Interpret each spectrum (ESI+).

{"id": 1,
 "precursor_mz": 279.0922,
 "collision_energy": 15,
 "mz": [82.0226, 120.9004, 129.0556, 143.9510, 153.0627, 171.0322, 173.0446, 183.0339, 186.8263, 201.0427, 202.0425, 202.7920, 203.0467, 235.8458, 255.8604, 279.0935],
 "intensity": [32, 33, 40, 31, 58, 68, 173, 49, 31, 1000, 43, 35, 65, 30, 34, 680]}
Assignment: [M+H]+ of C18H15OP, probably Triphenylphosphine oxide, O=P(c1ccccc1)(c1ccccc1)c1ccccc1. Much of the strong signal is not assigned to this ion. It comes off at 284 s.

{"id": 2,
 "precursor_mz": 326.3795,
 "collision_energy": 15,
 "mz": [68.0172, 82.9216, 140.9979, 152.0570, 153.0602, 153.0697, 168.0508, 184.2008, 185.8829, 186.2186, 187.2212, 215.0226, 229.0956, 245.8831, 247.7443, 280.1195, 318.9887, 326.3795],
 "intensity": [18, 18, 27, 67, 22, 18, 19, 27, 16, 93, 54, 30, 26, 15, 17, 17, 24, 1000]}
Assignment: Tentatively Didecyl-dimethylammonium, CCCCCCCCCC[N+](C)(C)CCCCCCCCCC or a related isomer (C22H48N, [M]+). It comes off at 686 s.

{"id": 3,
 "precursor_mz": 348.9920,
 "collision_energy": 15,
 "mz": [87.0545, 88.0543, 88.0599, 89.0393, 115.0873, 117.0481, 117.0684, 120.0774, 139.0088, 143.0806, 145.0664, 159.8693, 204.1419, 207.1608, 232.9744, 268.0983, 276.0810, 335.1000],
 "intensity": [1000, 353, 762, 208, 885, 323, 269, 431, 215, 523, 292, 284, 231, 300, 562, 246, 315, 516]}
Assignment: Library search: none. No formula scored well. It comes off at 628 s.

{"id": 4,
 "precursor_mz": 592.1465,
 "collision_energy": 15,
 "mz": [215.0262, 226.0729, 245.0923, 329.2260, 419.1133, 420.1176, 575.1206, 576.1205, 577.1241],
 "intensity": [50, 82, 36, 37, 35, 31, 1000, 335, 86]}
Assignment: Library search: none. Tentative formulas, best first: C27H30NO12S+ (87% of fragment height). Losses from the precursor: NH3 to 575.1206. It comes off at 745 s.

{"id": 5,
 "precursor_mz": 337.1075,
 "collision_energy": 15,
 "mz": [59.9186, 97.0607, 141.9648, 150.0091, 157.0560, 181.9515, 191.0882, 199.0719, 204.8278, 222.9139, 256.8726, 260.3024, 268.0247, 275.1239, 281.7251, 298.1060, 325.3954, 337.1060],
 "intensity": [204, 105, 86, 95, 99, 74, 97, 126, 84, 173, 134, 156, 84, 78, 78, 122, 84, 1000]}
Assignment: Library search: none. No formula scored well. It comes off at 660 s.

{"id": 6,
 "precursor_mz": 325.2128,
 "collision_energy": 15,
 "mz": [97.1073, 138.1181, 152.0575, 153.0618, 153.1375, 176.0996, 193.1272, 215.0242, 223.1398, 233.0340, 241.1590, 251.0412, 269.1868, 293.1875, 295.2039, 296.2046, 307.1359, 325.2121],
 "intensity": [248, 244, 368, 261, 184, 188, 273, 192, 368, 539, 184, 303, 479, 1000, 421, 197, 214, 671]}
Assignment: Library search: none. No formula scored well. Losses from the precursor: CH2O to 295.2039, CH4O to 293.1875. It comes off at 714 s.

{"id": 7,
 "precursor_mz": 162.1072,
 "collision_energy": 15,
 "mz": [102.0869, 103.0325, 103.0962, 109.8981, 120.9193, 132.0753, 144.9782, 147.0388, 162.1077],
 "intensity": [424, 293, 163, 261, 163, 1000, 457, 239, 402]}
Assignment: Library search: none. No formula scored well. Losses from the precursor: C3H9N to 103.0325, C2H4O2 to 102.0869. It comes off at 75 s.

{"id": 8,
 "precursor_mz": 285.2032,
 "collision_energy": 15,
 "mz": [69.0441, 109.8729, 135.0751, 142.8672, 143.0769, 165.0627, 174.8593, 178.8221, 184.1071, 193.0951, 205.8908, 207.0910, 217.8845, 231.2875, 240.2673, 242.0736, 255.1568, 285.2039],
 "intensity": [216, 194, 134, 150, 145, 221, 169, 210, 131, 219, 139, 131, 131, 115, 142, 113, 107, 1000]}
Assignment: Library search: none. No formula scored well. It comes off at 653 s.

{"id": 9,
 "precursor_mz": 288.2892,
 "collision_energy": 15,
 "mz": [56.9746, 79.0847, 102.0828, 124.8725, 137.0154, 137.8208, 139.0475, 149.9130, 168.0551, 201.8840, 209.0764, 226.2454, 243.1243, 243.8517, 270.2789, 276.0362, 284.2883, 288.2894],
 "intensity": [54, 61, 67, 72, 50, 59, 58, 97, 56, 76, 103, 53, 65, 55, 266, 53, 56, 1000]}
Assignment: Best ion formula, uncertain: C17H38NO2+. It comes off at 603 s.

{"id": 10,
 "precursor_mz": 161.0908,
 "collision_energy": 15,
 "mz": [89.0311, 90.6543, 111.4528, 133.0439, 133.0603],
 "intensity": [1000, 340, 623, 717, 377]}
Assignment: Best ion formula, uncertain: C6H13N2O3+. This scan alone may not settle the call. Much of the strong signal is not assigned to this ion. It comes off at 705 s.

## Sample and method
Mass spectrometer: Waters SYNAPT G2-S
